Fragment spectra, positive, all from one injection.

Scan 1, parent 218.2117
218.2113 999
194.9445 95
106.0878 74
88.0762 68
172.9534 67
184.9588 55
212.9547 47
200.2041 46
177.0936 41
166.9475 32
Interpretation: Best ion formula, uncertain: C12H28NO2+. Retention 2.9 min.

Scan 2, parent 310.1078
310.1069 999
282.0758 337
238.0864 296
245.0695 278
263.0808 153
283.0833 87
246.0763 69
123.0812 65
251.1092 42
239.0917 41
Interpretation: C18H16NO4+; most likely C18H15NO4 as [M+H]+. No structure assigned. This scan alone may not settle the call. Estimated probability 0.73. Retention 2.7 min.
Peak assignments: 123.0812 C8H11O+ (loss of C10H5NO3); 238.0864 C15H12NO2+ (loss of C3H4O2); 245.0695 C13H11NO4+•; 246.0763 C13H12NO4+ (loss of C5H4); 282.0758 C16H12NO4+ (loss of C2H4); 283.0833 C16H13NO4+•; 310.1069 precursor

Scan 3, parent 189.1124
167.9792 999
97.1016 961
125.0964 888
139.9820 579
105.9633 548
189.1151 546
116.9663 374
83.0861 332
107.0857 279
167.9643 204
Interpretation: Mass differences fit CH2O2 + H2O to 125.0964. By mass alone: 125.0964 C8H13O+, 97.1016 C7H13+, 83.0861 C6H11+. No confident formula. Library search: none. Retention 2.9 min.

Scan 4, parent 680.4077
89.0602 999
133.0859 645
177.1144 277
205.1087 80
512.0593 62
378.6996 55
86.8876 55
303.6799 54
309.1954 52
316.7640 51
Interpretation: Best ion formula, uncertain: C29H62NO16+. Likely class: Carboxylic acids and derivatives. Estimated probability 0.84. Retention 2.9 min.
Peak assignments: 89.0602 C4H9O2+; 133.0859 C6H13O3+; 177.1144 C11H15NO+•

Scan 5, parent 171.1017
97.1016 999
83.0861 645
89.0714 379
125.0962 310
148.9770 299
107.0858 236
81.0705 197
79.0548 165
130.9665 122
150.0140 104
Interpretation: C9H15O3+; most likely C9H14O3 as [M+H]+. No structure assigned. Estimated probability 0.76. Retention 2.7 min.
Peak assignments: 79.0548 C6H7+ (loss of C3H8O3); 81.0705 C6H9+ (loss of C3H6O3); 83.0861 C6H11+ (loss of C3H4O3); 97.1016 C7H13+ (loss of C2H2O3); 107.0858 C8H11+ (loss of CH2O2 + H2O); 125.0962 C8H13O+ (loss of CH2O2)

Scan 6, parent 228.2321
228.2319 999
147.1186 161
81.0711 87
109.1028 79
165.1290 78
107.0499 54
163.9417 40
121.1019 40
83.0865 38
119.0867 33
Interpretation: Best ion formula, uncertain: C14H30NO+. This scan alone may not settle the call. Retention 2.9 min.

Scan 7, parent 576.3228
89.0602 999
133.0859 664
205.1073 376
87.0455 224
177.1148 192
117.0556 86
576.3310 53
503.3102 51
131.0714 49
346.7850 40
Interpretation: By mass alone: 117.0556 C5H9O3+, 89.0602 C4H9O2+. No confident formula. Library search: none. Retention 3.0 min.

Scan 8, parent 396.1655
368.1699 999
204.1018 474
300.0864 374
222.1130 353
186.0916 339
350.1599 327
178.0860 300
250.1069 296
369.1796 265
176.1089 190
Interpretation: C19H26NO8+; most likely C19H25NO8 as [M+H]+. No structure assigned. Estimated probability 0.88. Retention 2.9 min.
Peak assignments: 178.0860 C10H12NO2+; 186.0916 C12H12NO+; 204.1018 C12H14NO2+ (loss of C7H12O6); 222.1130 C12H16NO3+ (loss of C7H10O5); 250.1069 C13H16NO4+ (loss of C6H10O4); 300.0864 C16H14NO5+ (loss of C3H12O3); 350.1599 C18H24NO6+ (loss of CH2O2); 368.1699 C18H26NO7+ (loss of CO)

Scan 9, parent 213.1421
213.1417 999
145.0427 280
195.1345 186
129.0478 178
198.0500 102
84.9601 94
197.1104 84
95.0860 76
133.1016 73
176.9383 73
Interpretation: By mass alone: 95.0860 C7H11+. No confident formula. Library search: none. Retention 2.8 min.

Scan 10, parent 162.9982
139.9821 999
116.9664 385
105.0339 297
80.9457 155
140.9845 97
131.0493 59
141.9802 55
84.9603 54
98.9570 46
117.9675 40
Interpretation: Reads as inorganic or metal-containing ion. Estimated probability 0.80. Retention 2.8 min.

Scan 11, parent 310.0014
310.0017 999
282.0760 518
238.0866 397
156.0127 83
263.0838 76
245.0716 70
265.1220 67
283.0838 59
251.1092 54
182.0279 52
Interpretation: Ion formula C10H10ClN3NaO3S+; adduct and structure open. Another ion of the same compound would help confirm this. Retention 2.6 min.

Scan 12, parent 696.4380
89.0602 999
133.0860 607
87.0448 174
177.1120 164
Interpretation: [M+NH4]+ of C30H62O16, probably HO-PEG15-OH, OCCOCCOCCOCCOCCOCCOCCOCCOCCOCCOCCOCCOCCOCCOCCO. Estimated probability 0.89. Retention 2.7 min.
Structure candidates for C30H62O16 [M+NH4]+, most likely first: HO-PEG15-OH, OCCOCCOCCOCCOCCOCCOCCOCCOCCOCCOCCOCCOCCOCCOCCO: 0.89; something else: 0.11
Peak assignments: 87.0448 C4H7O2+; 89.0602 C4H9O2+ (piece *CCOCCO); 133.0860 C6H13O3+ (piece *CCOCCOCCO); 177.1120 C8H17O4+ (piece *CCOCCOCCOCCO)

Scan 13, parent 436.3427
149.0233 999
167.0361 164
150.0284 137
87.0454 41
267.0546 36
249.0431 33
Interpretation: Best ion formula, uncertain: C26H46NO4+. This scan alone may not settle the call. Estimated probability 0.70. Retention 2.7 min.
Peak assignments: 149.0233 C8H5O3+

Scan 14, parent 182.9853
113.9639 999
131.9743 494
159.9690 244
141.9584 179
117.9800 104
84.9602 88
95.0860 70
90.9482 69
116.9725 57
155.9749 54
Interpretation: Reads as inorganic or metal-containing ion. Estimated probability 0.80. Retention 2.7 min.

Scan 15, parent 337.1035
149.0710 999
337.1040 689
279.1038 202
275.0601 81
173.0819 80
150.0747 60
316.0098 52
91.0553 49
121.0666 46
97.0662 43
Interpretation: Best ion formula, uncertain: C18H18NaO5+. Another ion of the same compound would help confirm this. Retention 2.8 min.

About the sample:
Mass spectrometer: Orbitrap (Q-Exactive)
Study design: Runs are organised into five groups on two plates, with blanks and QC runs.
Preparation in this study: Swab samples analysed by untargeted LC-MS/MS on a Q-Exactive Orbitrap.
Sample: run type: pooled QC
Accession: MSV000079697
